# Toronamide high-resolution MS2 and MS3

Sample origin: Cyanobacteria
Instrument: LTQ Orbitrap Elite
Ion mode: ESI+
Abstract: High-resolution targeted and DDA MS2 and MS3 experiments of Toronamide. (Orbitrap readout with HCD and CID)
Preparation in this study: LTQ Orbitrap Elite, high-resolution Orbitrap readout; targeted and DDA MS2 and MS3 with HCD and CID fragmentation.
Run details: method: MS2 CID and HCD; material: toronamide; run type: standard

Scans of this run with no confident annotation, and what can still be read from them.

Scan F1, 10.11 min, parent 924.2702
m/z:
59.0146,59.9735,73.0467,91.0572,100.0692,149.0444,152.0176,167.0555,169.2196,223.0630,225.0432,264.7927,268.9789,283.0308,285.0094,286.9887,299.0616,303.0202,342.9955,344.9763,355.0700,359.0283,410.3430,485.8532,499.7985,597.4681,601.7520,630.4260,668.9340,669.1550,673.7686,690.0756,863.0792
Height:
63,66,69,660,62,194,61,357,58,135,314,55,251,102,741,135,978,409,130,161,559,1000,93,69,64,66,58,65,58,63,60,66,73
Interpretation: Likely siloxane background ion. Confidence 0.95.

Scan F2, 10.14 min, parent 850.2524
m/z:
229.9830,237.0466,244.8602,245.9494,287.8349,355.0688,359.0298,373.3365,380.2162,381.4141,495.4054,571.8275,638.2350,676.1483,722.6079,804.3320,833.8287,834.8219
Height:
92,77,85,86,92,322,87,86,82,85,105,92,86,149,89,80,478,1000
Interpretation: Likely siloxane background ion. A better scan would help confirm this. Confidence 0.93.

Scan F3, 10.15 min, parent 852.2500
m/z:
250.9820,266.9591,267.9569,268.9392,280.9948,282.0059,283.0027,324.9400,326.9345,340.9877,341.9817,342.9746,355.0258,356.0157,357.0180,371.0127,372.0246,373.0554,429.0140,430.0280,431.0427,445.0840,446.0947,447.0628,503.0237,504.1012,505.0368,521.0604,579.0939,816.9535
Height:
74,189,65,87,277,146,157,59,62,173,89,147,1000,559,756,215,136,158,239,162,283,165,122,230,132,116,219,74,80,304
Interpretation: Likely siloxane background ion. A better scan would help confirm this. Confidence 0.93.

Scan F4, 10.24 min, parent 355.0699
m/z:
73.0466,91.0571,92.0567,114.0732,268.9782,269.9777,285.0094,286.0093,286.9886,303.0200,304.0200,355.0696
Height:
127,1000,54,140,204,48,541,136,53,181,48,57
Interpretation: Likely siloxane background ion. Confidence 0.95.

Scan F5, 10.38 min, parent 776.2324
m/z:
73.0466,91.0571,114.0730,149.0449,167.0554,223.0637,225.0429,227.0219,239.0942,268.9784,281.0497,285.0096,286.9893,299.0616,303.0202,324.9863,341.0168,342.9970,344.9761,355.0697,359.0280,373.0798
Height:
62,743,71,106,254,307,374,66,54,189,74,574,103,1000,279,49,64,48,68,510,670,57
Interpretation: Likely siloxane background ion. Confidence 0.95.

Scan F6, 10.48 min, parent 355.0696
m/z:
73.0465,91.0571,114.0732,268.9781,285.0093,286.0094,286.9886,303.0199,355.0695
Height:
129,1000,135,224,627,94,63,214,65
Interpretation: Likely siloxane background ion. Confidence 0.95.

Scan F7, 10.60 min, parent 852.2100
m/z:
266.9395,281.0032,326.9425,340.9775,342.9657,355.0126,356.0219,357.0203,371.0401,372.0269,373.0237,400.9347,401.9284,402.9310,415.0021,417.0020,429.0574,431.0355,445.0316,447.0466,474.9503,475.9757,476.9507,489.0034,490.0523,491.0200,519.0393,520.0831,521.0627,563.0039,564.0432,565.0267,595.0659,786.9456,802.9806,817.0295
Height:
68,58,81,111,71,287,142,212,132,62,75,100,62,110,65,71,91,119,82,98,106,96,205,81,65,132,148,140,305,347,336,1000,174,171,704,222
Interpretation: Likely siloxane background ion. A better scan would help confirm this. Confidence 0.93.

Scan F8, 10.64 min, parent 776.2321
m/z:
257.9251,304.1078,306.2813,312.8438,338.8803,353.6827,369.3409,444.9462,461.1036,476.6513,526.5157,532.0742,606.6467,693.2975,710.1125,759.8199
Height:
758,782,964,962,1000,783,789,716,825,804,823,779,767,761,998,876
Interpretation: Likely siloxane background ion. A better scan would help confirm this. Confidence 0.93.

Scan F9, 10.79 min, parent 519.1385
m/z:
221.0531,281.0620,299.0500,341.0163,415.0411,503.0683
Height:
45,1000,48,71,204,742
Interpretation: Likely siloxane background ion. A better scan would help confirm this. Confidence 0.93.

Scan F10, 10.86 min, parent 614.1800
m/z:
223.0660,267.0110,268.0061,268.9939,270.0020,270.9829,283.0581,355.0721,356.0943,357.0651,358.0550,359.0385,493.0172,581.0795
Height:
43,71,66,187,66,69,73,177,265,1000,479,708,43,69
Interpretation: Formula candidates: C29H32N3O10S+, score 0.18. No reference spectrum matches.

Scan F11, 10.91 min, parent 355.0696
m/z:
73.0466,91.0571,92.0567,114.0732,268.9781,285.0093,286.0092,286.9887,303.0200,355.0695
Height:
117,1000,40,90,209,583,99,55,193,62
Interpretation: Likely siloxane background ion. Confidence 0.95.

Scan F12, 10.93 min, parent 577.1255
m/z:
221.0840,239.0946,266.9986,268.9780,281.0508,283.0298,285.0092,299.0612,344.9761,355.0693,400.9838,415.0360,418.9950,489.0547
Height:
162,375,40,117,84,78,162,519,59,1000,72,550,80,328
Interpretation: Likely siloxane background ion. Confidence 0.95.

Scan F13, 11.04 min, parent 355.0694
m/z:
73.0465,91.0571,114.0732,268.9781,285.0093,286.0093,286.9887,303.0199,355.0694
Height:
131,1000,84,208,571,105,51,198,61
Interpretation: Likely siloxane background ion. Confidence 0.95.

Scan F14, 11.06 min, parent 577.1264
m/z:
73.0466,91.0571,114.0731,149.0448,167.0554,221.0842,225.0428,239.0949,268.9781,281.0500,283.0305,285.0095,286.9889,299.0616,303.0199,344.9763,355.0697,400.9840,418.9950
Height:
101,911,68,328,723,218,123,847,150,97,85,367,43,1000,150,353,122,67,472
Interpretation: Likely siloxane background ion. Confidence 0.95.

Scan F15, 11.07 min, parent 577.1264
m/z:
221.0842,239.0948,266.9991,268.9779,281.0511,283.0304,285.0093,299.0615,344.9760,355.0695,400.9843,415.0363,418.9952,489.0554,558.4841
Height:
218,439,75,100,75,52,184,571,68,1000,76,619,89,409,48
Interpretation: Likely siloxane background ion. Confidence 0.95.
